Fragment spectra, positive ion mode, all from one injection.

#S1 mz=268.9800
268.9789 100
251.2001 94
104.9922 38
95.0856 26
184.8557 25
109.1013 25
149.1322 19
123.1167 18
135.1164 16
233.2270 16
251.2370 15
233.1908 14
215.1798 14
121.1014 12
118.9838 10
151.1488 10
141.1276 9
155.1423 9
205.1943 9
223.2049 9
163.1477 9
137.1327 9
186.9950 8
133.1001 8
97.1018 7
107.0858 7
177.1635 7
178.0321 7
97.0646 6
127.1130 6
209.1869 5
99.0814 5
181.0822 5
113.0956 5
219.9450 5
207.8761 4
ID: Unassigned. Retention 1262 s.

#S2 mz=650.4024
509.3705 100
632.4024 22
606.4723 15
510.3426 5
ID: Ion formula C32H61NO10P+; adduct and structure open. A better scan would help confirm this. Retention 1512 s.

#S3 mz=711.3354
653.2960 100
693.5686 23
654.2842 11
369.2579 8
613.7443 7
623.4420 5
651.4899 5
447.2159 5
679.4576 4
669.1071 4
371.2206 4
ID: Candidate ion formulas, none certain: C39H51O12+ 0.23. Retention 1576 s.

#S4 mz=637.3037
581.2420 100 C29H43O8P2+ loss of C4H8
525.1793 93 C25H35O8P2+
393.0867 70 C15H23O8P2+
337.0235 65 C11H15O8P2+
469.1177 27 C21H27O8P2+
184.0733 22 C9H12O4+•
147.1169 14 C11H15+
239.0466 13 C11H12O4P+
179.0632 5
ID: Ion C33H51O8P2+, likely [M+H]+ of C33H50O8P2; structure open. Retention 1614 s.
Chance of each structure for C33H50O8P2 [M+H]+: CC(C)(C)c1ccc(OP2(=O)OCC3(CO2)COP(=O)(Oc2ccc(C(C)(C)C)cc2C(C)(C)C)OC3)c(C(C)(C)C)c1: 0.38; none of these: 0.62

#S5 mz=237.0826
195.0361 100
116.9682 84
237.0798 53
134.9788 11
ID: Reads as calcium adduct ion (CaC8H21O3S+). Retention 1660 s.

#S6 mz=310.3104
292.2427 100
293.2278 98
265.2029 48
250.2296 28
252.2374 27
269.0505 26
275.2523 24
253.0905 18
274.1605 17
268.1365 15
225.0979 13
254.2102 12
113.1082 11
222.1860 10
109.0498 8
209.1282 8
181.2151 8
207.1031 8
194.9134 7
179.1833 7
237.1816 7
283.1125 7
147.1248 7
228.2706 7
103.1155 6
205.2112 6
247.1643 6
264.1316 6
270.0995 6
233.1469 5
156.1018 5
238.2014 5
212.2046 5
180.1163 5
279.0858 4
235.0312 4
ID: Not annotated. Retention 1784 s.

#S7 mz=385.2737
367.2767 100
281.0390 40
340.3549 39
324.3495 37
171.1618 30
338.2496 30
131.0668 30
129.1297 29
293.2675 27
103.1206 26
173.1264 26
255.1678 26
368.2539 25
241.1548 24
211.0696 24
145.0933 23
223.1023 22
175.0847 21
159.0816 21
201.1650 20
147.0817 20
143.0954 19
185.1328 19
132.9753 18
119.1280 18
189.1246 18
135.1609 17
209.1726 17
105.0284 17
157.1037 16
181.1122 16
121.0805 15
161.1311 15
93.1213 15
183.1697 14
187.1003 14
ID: Ion formula C25H37O3+; adduct and structure open. A better scan would help confirm this. Much of the strong signal is not assigned to this ion. Retention 1857 s.

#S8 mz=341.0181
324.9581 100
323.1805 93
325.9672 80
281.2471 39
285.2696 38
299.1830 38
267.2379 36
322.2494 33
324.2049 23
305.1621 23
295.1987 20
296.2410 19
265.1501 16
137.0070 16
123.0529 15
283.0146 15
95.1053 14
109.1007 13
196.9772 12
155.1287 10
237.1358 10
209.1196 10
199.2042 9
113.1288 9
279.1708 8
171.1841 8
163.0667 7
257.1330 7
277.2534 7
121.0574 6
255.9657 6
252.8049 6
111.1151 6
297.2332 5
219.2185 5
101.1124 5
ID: Low-mass fragments fit 109.1007 C8H13+. Retention 1895 s.

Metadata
Organism: Mus musculus
Mass spectrometer: LTQ Orbitrap Velos
Time: 7 days
Method: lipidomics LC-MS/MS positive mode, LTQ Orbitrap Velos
Material: lung
Data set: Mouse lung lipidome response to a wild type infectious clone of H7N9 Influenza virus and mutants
